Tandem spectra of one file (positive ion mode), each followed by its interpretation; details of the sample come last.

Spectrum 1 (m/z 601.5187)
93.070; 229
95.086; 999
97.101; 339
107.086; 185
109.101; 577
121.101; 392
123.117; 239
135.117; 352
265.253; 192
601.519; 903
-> Likely formula C39H70O5 ([M+H-H2O]+, ion C39H69O4+). Confidence 0.83. Retention time: 2951 s.
Annotated peaks: 93.070: C7H9+; 95.086: C7H11+; 97.101: C7H13+; 107.086: C8H11+; 109.101: C8H13+; 121.101: C9H13+; 123.117: C9H15+; 135.117: C10H15+; 265.253: C18H33O+; 601.519: C39H69O4+ precursor

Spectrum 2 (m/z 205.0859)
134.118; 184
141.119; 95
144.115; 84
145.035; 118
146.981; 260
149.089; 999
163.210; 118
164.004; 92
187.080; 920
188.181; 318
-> Ion formula probably C12H13O3+. This scan alone may not settle the call. Much of the strong signal is not assigned to this ion. Retention time: 2913 s.

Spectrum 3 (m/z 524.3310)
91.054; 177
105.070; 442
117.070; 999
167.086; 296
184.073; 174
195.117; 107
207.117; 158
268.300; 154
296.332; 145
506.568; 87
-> Ion formula probably C39H42N+. Confidence 0.51. Retention time: 2920 s.
Annotated peaks: 91.054: C7H7+; 105.070: C8H9+; 117.070: C9H9+; 167.086: C13H11+; 195.117: C15H15+; 207.117: C16H15+

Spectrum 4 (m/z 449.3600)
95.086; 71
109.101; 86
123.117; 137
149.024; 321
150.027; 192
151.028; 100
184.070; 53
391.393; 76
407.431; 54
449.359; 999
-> The ion is C26H50NaO4+. This ion alone may not settle the call. Retention time: 2904 s.

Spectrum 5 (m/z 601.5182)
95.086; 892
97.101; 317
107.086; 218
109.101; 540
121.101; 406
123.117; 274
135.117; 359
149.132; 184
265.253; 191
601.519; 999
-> Likely formula C39H70O5 ([M+H-H2O]+, ion C39H69O4+). Confidence 0.84. Retention time: 2888 s.
Annotated peaks: 95.086: C7H11+; 97.101: C7H13+; 107.086: C8H11+; 109.101: C8H13+; 121.101: C9H13+; 123.117: C9H15+; 135.117: C10H15+; 149.132: C11H17+; 265.253: C18H33O+; 601.519: C39H69O4+ precursor

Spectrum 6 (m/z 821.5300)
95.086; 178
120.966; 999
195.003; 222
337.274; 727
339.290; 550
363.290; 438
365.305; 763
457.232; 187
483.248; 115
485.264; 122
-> Ion formula probably C44H79NaO10P+. This ion alone may not settle the call. Confidence 0.70. Retention time: 2919 s.
Annotated peaks: 95.086: C7H11+; 195.003: C3H9NaO6P+; 337.274: C21H37O3+; 339.290: C21H39O3+; 363.290: C23H39O3+; 457.232: C21H39NaO7P+; 483.248: C23H41NaO7P+

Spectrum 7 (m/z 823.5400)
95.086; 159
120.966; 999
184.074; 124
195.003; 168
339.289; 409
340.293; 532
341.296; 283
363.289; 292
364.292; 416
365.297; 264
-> Small ions: 95.086 C7H11+. No formula scored well. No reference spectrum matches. Retention time: 2942 s.

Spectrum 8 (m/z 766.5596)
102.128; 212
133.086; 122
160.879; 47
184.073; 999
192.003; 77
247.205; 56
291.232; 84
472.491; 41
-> Ion formula probably C40H81NO10P+. This scan alone may not settle the call. Confidence 0.63. Retention time: 2952 s.
Annotated peaks: 184.073: C5H15NO4P+; 247.205: C17H27O+; 291.232: C19H31O2+

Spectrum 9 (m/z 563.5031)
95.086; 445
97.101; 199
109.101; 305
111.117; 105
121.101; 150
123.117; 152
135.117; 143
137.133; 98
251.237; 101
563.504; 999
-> Ion formula probably C36H67O4+. Retention time: 2916 s.
Annotated peaks: 95.086: C7H11+; 97.101: C7H13+; 109.101: C8H13+; 111.117: C8H15+; 121.101: C9H13+; 123.117: C9H15+; 135.117: C10H15+; 137.133: C10H17+; 251.237: C17H31O+; 563.504: C36H67O4+ precursor

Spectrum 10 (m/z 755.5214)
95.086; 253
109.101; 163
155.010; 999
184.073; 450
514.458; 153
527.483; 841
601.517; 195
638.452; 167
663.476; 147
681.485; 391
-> Small ions: 109.101 C8H13+, 95.086 C7H11+. No formula scored well. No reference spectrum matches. Retention time: 2893 s.

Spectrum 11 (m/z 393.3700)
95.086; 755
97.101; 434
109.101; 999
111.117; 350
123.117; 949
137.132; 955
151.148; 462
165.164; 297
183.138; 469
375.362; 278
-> Ion formula probably C26H49O2+. Confidence 0.82. Retention time: 2883 s.
Annotated peaks: 95.086: C7H11+; 97.101: C7H13+; 109.101: C8H13+; 111.117: C8H15+; 123.117: C9H15+; 137.132: C10H17+; 151.148: C11H19+; 165.164: C12H21+; 183.138: C11H19O2+; 375.362: C26H47O+ loss of H2O

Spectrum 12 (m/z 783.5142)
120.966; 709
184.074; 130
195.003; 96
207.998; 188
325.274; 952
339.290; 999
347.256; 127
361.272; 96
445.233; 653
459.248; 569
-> Likely formula C41H77O10P ([M+Na]+, ion C41H77NaO10P+). Class: Glycerophospholipids. Confidence 0.77. Retention time: 2909 s.
Annotated peaks: 184.074: C9H12O4+•; 195.003: C3H9NaO6P+; 325.274: C20H37O3+; 339.290: C21H39O3+; 347.256: C20H36NaO3+; 361.272: C21H38NaO3+

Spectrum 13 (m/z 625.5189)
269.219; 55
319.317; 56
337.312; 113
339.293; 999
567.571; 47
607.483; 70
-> The ion is C41H69O4+. This scan alone may not settle the call. Much of the strong signal is not assigned to this ion. Retention time: 2907 s.

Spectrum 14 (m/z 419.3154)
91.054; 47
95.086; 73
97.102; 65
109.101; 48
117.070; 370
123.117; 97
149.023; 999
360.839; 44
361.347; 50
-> Likely formula C26H42O4 ([M+H]+, ion C26H43O4+). Class: Benzene and substituted derivatives. Confidence 0.84. Retention time: 2884 s.
Structure candidates for C26H42O4 [M+H]+, most likely first: Diisononyl phthalate, CC(C)CCCCCCOC(=O)c1ccccc1C(=O)OCCCCCCC(C)C (0.30); 2-(16-methylheptadecoxycarbonyl)benzoic acid, CC(C)CCCCCCCCCCCCCCCOC(=O)c1ccccc1C(=O)O (0.05); Octyl decyl phthalate, CCCCCCCCCCOC(=O)c1ccccc1C(=O)OCCCCCCCC (0.03); other (0.62)
Annotated peaks: 91.054: C7H7+; 95.086: C7H11+; 97.102: C7H13+; 109.101: C8H13+; 117.070: C9H9+; 123.117: C9H15+; 149.023: C8H5O3+

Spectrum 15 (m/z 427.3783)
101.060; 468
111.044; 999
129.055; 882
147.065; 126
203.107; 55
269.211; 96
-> Likely formula C26H50O4 ([M+H]+, ion C26H51O4+). Class: Fatty Acyls. Confidence 0.99. Retention time: 2924 s.
Structure candidates for C26H50O4 [M+H]+, most likely first: bis(8-methylnonyl) hexanedioate, CC(C)CCCCCCCOC(=O)CCCCC(=O)OCCCCCCCC(C)C (0.21); didecyl hexanedioate, CCCCCCCCCCOC(=O)CCCCC(=O)OCCCCCCCCCC (0.08); bis(5-methyl-2-propan-2-ylhexyl) hexanedioate, CC(C)CCC(COC(=O)CCCCC(=O)OCC(CCC(C)C)C(C)C)C(C)C (0.03); other (0.68)
Annotated peaks: 101.060: C5H9O2+; 111.044: C6H7O2+; 129.055: C6H9O3+; 147.065: C6H11O4+; 269.211: C16H29O3+

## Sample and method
Species: Homo sapiens
Mass spectrometer: LTQ Orbitrap Velos
Treatment: icMERS-CoV infection
Time: 36 h
Method: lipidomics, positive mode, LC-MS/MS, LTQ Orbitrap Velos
Extract: MPLEx chloroform/methanol, lipid phase
Material: primary human airway epithelial cells
Dataset: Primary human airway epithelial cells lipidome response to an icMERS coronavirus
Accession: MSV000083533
